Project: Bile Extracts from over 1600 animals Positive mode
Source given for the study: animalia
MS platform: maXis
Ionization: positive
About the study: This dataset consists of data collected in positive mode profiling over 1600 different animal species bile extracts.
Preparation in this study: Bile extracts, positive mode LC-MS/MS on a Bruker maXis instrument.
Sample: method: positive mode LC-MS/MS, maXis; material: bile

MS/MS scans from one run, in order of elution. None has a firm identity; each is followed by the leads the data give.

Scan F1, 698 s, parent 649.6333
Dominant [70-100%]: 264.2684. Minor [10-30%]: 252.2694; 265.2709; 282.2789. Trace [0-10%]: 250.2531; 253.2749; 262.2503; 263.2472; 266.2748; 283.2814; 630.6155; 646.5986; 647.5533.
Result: Tentatively the lipid Cer 42:2;O2 (C42H81NO3, [M+H]+). The selected precursor is its M+1 isotope peak.

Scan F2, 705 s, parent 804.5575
Dominant [70-100%]: 146.9836 [C4H4O4P+]; 625.5135. Major [30-70%]: 184.0747; 603.5350; 749.5064. Minor [10-30%]: 626.5197; 670.6091. Trace [0-10%]: 95.0862; 109.1025; 123.1192; 137.0487; 164.9967; 369.3505; 415.2683; 433.2785; 434.2784; 465.2414; 469.2718; 599.5065; 604.5287; 621.4821; 622.4795; 626.4636; 671.6119; 745.4691; 750.5026; 801.6104; 802.6336.
Result: Best ion formula, uncertain: C44H80NNaO8P+. Class: Glycerophospholipids.

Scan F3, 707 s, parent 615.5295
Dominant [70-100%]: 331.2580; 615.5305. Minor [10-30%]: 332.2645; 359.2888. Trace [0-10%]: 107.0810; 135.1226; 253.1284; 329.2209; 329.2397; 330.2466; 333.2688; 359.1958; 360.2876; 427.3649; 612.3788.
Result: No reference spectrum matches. Formula candidates: C35H71N2O6+ (78% of fragment height).

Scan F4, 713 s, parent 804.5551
Dominant [70-100%]: 146.9835 [C4H4O4P+]; 625.5159. Major [30-70%]: 184.0738; 603.5325; 749.5072. Trace [0-10%]: 109.1025; 137.0437; 137.1304; 164.9948; 184.0381; 185.0773; 263.2405; 465.2320; 469.2570; 524.3011; 603.4297; 604.4988; 604.5374; 621.4780; 622.4785; 625.3295; 626.5217; 670.6093; 671.6035; 745.4633; 749.3746; 750.5189; 804.5499 [C44H80NNaO8P+ (precursor)].
Result: Best ion formula, uncertain: C44H80NNaO8P+. Class: Glycerophospholipids.

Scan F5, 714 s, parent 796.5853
Dominant [70-100%]: 184.0745. Major [30-70%]: 146.9839 [C4H4O4P+]. Minor [10-30%]: 591.5352 [C38H71O4+]; 796.5854 [C45H83NO8P+ (precursor)]. Trace [0-10%]: 107.0903; 111.1147; 146.9539; 184.0213; 185.0768; 243.2140; 253.2458; 465.1495; 467.2742; 468.2495; 577.5184; 592.5358; 603.5258; 604.5272; 613.4392; 613.4842; 613.5192 [C40H69O4+]; 614.4903; 614.5207 [C36H73NO4P+]; 625.5193; 737.4927; 749.4931; 782.5665; 786.5953.
Result: Ion C45H83NO8P+, likely [M+H]+ of C45H82NO8P; structure open. Class: Glycerophospholipids.

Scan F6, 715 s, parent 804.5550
Dominant [70-100%]: 146.9831 [C4H4O4P+]; 625.5129. Major [30-70%]: 184.0741; 603.5287; 749.5064 [C43H74O8P+ loss of C3H5N]. Minor [10-30%]: 626.5167. Trace [0-10%]: 107.0862; 123.1170; 164.9935 [C4H6O5P+]; 185.0764; 245.2224; 263.2360; 433.2820; 465.2340; 469.2533; 469.2760; 528.3423; 599.4932; 604.5334; 621.4894; 622.4865; 623.5036; 670.6085; 745.4771; 746.4860; 749.3740; 750.5067 [C42H73NO8P+ loss of C4H6]; 804.5515 [C46H79NO8P+ (precursor)].
Result: Tentatively the lipid PC 38:7 (C46H78NO8P, [M+H]+). A better scan would help confirm this.

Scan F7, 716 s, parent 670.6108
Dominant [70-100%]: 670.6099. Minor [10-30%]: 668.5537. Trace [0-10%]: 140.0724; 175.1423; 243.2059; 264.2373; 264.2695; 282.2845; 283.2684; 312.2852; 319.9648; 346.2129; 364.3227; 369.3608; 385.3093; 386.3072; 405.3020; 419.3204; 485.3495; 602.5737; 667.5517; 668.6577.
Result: Composition C42H81NNaO3+; not identified further. This ion alone may not settle the call.

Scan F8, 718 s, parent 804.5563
Dominant [70-100%]: 146.9831 [C4H4O4P+]; 625.5151. Major [30-70%]: 184.0744; 603.5343; 749.5068. Minor [10-30%]: 626.5178. Trace [0-10%]: 109.1041; 135.1206; 137.1339; 164.9936; 184.0373; 263.2404; 267.2610; 465.2357; 469.2702; 502.3115; 599.5010; 604.5330; 621.4741; 622.4792; 625.3535; 670.5950; 737.5741; 745.4730; 746.4760; 749.3851; 750.5233; 804.5526 [C44H80NNaO8P+ (precursor)].
Result: Tentatively the lipid PC 36:4 (C44H80NO8P, [M+Na]+). A better scan would help confirm this.

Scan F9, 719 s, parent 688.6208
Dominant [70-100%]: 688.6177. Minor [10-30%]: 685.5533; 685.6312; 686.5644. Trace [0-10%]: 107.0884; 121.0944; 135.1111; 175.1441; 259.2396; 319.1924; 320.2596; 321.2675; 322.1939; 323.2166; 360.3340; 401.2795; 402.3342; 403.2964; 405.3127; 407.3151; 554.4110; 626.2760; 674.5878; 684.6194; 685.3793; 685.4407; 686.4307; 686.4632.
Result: Best ion formula, uncertain: C42H83NNaO4+. This ion alone may not settle the call.

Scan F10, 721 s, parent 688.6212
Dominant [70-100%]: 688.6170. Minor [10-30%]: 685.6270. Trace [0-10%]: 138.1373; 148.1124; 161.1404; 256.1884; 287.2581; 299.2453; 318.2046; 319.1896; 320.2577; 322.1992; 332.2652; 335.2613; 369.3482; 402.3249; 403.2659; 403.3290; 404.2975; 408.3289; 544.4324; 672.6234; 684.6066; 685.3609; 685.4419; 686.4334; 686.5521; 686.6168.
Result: Best ion formula, uncertain: C42H83NNaO4+. This ion alone may not settle the call.

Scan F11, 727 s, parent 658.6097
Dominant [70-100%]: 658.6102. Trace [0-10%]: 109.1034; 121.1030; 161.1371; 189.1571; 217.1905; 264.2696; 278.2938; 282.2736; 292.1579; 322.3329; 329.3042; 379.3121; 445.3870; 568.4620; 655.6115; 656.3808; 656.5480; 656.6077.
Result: Composition C41H81NNaO3+; not identified further. This ion alone may not settle the call.

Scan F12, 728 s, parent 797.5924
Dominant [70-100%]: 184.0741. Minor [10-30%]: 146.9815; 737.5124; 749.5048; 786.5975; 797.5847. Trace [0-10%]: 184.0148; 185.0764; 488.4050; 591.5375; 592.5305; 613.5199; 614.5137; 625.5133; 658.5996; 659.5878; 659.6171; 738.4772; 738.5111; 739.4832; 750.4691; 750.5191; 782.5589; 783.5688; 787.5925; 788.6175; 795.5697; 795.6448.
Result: Best ion formula, uncertain: C45H83NO8P+.

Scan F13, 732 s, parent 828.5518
Dominant [70-100%]: 146.9832 [C4H4O4P+]; 184.0746; 645.4844. Major [30-70%]: 646.4904; 769.4803 [C43H71NaO8P+ loss of C3H9N]. Minor [10-30%]: 623.5043; 625.5154; 643.5272; 647.4797; 649.5106; 767.5219; 768.5336; 770.4848; 773.5090; 828.5468 [C46H80NNaO8P+ (precursor)]. Trace [0-10%]: 164.9925 [C2H7NaO5P+]; 185.0752; 441.2411; 603.5367; 624.4927; 626.5099; 627.5355; 644.5297; 645.3350; 749.5095; 771.4966 [C43H73NaO8P+ loss of C3H7N]; 808.5768; 826.5803.
Result: Tentatively the lipid PC O-38:7;O (C46H80NO8P, [M+Na]+).

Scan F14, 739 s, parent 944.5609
Dominant [70-100%]: 808.5844. Major [30-70%]: 146.9824 [C4H4O4P+]; 625.5129; 749.5062; 809.5833. Minor [10-30%]: 184.0748; 226.9502 [C6H5KO5P+]; 603.5388; 626.5172; 750.5013; 810.5903. Trace [0-10%]: 164.9889; 200.9533; 286.9871; 336.9248; 430.8974; 540.8907; 603.4681; 604.5254; 611.2283; 625.4270; 626.4432; 627.5271; 751.4962; 804.5320; 808.3989; 809.4072; 810.5363.
Result: [M+K]+ of C47H88NO13P; a weak lead is CCCCCC=CCC=CCCCCCCCC(=O)OC(COC(=O)CCCCCCCCCCCCCCCCC)COP(=O)(O)OCCNCC1(O)OCC(O)C(O)C1O or something close to it. This ion alone may not settle the call.

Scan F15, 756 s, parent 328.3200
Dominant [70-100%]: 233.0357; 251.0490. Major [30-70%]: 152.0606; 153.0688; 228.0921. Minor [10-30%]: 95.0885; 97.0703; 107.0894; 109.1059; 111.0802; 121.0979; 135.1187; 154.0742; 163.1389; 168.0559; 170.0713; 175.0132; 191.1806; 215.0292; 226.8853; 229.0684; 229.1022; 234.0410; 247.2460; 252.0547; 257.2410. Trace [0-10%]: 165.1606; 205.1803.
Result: Ion C20H42NO2+, likely [M+NH4]+ of C20H38O2; structure open. Much of the strong signal is not assigned to this ion.

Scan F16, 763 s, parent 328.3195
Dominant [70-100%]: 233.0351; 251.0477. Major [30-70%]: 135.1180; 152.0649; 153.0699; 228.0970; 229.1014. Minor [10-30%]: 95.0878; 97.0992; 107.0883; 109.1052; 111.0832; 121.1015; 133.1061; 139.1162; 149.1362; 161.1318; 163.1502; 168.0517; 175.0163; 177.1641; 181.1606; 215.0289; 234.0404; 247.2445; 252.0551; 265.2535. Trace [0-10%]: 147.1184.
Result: Ion C20H42NO2+, likely [M+NH4]+ of C20H38O2; structure open. Much of the strong signal is not assigned to this ion.

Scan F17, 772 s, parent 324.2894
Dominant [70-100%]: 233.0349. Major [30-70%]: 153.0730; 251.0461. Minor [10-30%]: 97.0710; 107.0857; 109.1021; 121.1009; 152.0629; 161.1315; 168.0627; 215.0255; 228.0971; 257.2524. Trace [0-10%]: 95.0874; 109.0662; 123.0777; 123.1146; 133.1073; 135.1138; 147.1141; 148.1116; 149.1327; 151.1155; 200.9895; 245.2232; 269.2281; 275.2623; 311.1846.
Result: Best ion formula, uncertain: C20H38NO2+. Much of the strong signal is not assigned to this ion.

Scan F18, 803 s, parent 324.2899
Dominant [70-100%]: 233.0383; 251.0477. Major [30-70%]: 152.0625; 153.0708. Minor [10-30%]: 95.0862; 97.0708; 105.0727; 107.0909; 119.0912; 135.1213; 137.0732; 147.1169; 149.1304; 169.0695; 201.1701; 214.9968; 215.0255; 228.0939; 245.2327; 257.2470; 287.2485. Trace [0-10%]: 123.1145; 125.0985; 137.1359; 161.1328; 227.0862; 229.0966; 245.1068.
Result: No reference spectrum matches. No formula scored well. By mass alone: 95.0862 C7H11+.

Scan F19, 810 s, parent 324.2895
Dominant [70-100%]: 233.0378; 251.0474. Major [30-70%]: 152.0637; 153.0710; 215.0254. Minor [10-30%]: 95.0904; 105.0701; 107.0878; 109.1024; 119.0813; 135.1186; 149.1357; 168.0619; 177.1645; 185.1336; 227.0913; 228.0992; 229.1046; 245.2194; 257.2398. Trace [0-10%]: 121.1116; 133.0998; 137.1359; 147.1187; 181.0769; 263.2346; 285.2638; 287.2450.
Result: Best ion formula, uncertain: C20H38NO2+. Much of the strong signal is not assigned to this ion.
